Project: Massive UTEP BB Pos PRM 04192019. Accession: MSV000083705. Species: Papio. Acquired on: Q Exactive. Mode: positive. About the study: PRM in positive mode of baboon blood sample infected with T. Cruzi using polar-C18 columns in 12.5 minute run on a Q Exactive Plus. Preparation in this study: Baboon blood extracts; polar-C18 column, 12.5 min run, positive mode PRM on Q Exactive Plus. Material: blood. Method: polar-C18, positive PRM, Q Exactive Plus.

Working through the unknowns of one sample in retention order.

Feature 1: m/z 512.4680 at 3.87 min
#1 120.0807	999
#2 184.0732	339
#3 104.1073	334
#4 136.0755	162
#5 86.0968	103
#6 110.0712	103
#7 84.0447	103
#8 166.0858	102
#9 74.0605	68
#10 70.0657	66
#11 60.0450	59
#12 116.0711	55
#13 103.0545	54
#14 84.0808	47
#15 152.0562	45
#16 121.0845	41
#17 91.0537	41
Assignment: Fragments with one fitting formula: 116.0711 C5H10NO2+, 104.1073 C5H14NO+, 103.0545 C8H7+, 86.0968 C5H12N+, 84.0447 C4H6NO+, 74.0605 C3H8NO+, 70.0657 C4H8N+, 60.0450 C2H6NO+.

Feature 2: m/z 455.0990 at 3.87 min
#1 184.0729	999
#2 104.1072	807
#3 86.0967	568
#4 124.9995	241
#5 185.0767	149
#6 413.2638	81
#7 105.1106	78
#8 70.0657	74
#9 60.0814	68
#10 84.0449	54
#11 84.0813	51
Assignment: Fragments with one fitting formula: 104.1072 C5H14NO+, 86.0967 C5H12N+, 84.0813 C5H10N+, 84.0449 C4H6NO+, 70.0657 C4H8N+, 60.0814 C3H10N+.

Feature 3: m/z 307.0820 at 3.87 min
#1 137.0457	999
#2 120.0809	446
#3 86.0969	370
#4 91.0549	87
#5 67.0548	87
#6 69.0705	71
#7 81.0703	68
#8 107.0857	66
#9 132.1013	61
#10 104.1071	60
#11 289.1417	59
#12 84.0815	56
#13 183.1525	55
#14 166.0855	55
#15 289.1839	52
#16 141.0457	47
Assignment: Best ion formula, uncertain: C16H11N4O3+. This spectrum alone may not be enough to confirm it.
Peaks:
  137.0457 C5H5N4O+ (C11H6O2 lost)
  141.0457 C9H5N2+ (C7H6N2O3 lost)

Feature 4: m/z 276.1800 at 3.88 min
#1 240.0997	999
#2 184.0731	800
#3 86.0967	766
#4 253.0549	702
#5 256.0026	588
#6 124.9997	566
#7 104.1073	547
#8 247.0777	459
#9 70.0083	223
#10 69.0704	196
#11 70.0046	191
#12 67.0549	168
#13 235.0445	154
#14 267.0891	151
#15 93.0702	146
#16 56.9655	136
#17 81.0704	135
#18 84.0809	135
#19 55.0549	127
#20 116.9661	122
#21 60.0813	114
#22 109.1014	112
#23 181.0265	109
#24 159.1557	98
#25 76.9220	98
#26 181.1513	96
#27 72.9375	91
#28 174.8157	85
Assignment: Fragments with one fitting formula: 109.1014 C8H13+, 104.1073 C5H14NO+, 93.0702 C7H9+, 86.0967 C5H12N+, 84.0809 C5H10N+, 81.0704 C6H9+, 69.0704 C5H9+, 67.0549 C5H7+, 60.0813 C3H10N+, 55.0549 C4H7+.

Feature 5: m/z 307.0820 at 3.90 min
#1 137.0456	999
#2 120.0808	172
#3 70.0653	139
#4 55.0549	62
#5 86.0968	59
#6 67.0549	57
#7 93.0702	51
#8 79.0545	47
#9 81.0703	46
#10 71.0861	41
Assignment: Fragments with one fitting formula: 93.0702 C7H9+, 86.0968 C5H12N+, 70.0653 C4H8N+, 67.0549 C5H7+, 55.0549 C4H7+.

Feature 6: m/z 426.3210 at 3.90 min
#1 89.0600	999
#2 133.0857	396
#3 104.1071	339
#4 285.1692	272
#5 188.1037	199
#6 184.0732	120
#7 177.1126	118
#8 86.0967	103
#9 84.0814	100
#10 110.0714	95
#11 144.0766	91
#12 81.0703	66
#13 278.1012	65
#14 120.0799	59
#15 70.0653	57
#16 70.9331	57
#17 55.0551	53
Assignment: Best ion formula, uncertain: C24H44NO5+.
Peaks:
  55.0551 C4H7+
  70.0653 C4H8N+
  81.0703 C6H9+
  84.0814 C5H10N+
  86.0967 C5H12N+
  104.1071 C5H14NO+
  120.0799 C8H10N+
  285.1692 C15H25O5+ (C9H19N lost)

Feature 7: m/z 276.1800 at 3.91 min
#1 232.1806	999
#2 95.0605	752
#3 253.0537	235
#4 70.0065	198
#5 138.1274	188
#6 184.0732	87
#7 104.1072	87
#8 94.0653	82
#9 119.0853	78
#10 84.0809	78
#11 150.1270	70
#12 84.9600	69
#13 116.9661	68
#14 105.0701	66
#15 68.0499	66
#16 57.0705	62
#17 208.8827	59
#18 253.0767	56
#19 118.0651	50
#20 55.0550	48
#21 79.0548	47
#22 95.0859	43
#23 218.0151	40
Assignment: Fragments with one fitting formula: 105.0701 C8H9+, 104.1072 C5H14NO+, 95.0605 C5H7N2+, 94.0653 C6H8N+, 84.0809 C5H10N+, 68.0499 C4H6N+, 57.0705 C4H9+.

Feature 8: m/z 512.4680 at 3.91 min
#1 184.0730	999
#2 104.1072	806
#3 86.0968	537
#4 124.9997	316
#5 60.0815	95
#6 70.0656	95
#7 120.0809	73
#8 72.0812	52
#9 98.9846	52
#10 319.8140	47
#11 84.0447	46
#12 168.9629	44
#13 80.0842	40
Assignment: Fragments with one fitting formula: 120.0809 C8H10N+, 104.1072 C5H14NO+, 86.0968 C5H12N+, 72.0812 C4H10N+, 70.0656 C4H8N+, 60.0815 C3H10N+.

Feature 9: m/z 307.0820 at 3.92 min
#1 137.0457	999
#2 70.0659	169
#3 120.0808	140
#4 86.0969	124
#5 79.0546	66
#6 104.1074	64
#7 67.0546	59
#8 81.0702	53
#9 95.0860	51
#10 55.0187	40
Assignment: Best ion formula, uncertain: C16H11N4O3+. This spectrum alone may not be enough to confirm it.
Peaks:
  55.0187 C3H3O+
  137.0457 C5H5N4O+ (C11H6O2 lost)

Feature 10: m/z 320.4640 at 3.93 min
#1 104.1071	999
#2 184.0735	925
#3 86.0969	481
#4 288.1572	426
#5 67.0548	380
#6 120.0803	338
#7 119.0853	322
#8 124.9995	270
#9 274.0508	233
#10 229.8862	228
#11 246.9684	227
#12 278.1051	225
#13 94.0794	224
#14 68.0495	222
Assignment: Fragments with one fitting formula: 104.1071 C5H14NO+, 86.0969 C5H12N+, 68.0495 C4H6N+, 67.0548 C5H7+.

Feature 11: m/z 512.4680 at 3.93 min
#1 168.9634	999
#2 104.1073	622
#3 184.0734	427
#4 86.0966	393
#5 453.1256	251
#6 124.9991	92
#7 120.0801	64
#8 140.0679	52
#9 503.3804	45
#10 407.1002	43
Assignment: Fragments with one fitting formula: 104.1073 C5H14NO+, 86.0966 C5H12N+.

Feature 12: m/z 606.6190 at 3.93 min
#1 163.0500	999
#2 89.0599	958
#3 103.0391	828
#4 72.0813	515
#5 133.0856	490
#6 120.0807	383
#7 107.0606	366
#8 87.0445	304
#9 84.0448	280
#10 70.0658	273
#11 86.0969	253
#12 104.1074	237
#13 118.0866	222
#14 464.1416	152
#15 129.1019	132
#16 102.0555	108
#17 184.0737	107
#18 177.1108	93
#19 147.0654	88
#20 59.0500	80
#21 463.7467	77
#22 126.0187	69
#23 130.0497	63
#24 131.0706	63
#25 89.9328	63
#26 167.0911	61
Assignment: Fragments with one fitting formula: 126.0187 C5H4NO3+, 118.0866 C5H12NO2+, 104.1074 C5H14NO+, 103.0391 C4H7O3+, 102.0555 C4H8NO2+, 89.0599 C4H9O2+, 87.0445 C4H7O2+, 86.0969 C5H12N+, 84.0448 C4H6NO+, 72.0813 C4H10N+, 70.0658 C4H8N+, 59.0500 C3H7O+.

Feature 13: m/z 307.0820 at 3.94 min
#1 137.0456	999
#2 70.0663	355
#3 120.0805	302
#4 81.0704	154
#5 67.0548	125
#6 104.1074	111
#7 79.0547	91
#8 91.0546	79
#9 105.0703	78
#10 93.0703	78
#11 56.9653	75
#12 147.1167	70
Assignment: Best ion formula, uncertain: C16H11N4O3+. This spectrum alone may not be enough to confirm it.

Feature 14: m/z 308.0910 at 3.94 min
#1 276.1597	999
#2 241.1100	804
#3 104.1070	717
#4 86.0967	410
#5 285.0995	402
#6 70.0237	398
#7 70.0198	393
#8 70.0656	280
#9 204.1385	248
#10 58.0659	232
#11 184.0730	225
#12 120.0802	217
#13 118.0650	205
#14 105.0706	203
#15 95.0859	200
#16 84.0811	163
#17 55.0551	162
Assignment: Fragments with one fitting formula: 105.0706 C8H9+, 104.1070 C5H14NO+, 95.0859 C7H11+, 86.0967 C5H12N+, 84.0811 C5H10N+, 70.0656 C4H8N+, 58.0659 C3H8N+, 55.0551 C4H7+.

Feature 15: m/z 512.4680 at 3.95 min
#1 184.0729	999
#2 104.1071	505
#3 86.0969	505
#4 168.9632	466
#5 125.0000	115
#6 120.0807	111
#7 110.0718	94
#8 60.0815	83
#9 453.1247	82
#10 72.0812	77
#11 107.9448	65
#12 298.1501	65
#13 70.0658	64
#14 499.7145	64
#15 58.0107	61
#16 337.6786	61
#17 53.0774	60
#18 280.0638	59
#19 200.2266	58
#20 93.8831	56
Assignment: Fragments with one fitting formula: 104.1071 C5H14NO+, 86.0969 C5H12N+, 72.0812 C4H10N+, 70.0658 C4H8N+, 60.0815 C3H10N+.

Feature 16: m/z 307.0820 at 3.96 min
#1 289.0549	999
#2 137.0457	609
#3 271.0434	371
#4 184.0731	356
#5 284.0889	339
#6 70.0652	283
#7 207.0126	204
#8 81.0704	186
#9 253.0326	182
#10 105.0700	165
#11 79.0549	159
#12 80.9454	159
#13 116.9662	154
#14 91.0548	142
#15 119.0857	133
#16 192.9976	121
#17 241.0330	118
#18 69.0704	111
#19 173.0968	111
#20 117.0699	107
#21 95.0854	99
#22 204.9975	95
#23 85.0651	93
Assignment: Fragments with one fitting formula: 119.0857 C9H11+, 105.0700 C8H9+, 91.0548 C7H7+, 81.0704 C6H9+, 79.0549 C6H7+, 70.0652 C4H8N+, 69.0704 C5H9+.

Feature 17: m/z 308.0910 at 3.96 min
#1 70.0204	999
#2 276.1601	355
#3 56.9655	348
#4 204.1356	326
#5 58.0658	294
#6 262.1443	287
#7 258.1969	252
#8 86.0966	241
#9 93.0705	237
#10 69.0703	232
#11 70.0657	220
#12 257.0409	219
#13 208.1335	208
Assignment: Fragments with one fitting formula: 93.0705 C7H9+, 86.0966 C5H12N+, 70.0657 C4H8N+, 69.0703 C5H9+, 58.0658 C3H8N+.

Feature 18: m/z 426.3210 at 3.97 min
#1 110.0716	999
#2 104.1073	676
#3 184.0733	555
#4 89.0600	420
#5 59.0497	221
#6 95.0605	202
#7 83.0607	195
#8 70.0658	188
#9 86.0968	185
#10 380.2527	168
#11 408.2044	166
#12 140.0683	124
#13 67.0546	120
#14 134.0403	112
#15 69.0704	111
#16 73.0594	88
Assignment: Fragments with one fitting formula: 104.1073 C5H14NO+, 95.0605 C5H7N2+, 89.0600 C4H9O2+, 86.0968 C5H12N+, 83.0607 C4H7N2+, 70.0658 C4H8N+, 69.0704 C5H9+, 67.0546 C5H7+, 59.0497 C3H7O+.

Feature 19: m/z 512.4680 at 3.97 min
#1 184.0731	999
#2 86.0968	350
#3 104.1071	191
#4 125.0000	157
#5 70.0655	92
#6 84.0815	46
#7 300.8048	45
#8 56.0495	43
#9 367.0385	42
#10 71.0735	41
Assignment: Fragments with one fitting formula: 104.1071 C5H14NO+, 86.0968 C5H12N+, 70.0655 C4H8N+.
